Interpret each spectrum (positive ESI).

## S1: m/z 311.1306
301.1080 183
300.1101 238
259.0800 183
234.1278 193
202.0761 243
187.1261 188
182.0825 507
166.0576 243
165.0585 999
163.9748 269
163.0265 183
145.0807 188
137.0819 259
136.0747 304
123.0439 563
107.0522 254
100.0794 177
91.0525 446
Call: Tentative formulas, best first: C11H23N2O6S+ (score 0.09, explains 78%). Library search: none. It comes off at 5.5 min.

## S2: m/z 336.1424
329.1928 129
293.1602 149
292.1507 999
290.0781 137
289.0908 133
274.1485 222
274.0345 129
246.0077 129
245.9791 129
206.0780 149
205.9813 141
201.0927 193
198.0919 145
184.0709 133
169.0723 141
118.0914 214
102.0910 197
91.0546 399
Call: Precursor loses CO2 to 292.1507. Tentative formulas, best first: C14H27NO4PS+ (score 0.09, explains 70%). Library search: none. It comes off at 5.7 min.

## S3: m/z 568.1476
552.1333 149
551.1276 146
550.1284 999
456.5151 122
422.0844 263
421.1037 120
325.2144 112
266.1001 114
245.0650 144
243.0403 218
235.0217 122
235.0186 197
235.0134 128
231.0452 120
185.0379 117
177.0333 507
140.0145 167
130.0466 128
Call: Precursor loses H2O to 550.1284, C6H10O4 to 422.0844. Tentative formulas, best first: C28H26NO12+ (score 0.11, explains 79%); C26H27NNaO12+ (score 0.09, explains 79%); C32H26NO7S+ (score 0.09, explains 79%). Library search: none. It comes off at 5.5 min.

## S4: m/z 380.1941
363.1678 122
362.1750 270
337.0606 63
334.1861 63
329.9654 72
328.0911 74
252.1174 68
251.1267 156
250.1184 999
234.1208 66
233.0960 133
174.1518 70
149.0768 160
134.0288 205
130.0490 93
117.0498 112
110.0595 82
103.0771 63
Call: Precursor loses NH3 to 363.1678. Fragments with one fitting formula: 103.0771 C5H11O2+. No formula scored well. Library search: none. It comes off at 5.5 min.

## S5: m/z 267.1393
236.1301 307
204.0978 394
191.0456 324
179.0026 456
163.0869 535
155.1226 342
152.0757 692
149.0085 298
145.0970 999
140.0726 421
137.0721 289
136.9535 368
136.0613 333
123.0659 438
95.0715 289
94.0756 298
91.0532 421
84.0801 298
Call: Fragments with one fitting formula: 84.0801 C5H10N+. Often a marker: 84.0801 (lysine or pipecolate immonium); isomers are possible. No formula scored well. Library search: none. It comes off at 5.4 min.

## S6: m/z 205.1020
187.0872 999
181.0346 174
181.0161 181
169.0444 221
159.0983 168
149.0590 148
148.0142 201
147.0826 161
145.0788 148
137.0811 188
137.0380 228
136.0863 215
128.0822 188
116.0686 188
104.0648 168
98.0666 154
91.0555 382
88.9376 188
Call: Precursor loses C2H4O2 to 145.0788, C5H8 to 137.0380. No formula scored well. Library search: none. It comes off at 5.7 min.

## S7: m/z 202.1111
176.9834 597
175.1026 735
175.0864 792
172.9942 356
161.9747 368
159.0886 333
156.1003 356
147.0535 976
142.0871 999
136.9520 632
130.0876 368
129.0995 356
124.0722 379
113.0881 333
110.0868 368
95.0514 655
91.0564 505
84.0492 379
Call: Tentative composition C9H16NO4+. Another ion of the same compound would help confirm this. Much of the strong signal is not assigned to this ion. It comes off at 5.7 min.

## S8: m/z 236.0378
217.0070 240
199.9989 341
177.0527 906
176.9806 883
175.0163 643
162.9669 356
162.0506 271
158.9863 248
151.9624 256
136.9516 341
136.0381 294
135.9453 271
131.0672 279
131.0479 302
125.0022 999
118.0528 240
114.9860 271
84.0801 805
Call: No formula scored well. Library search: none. It comes off at 5.4 min.
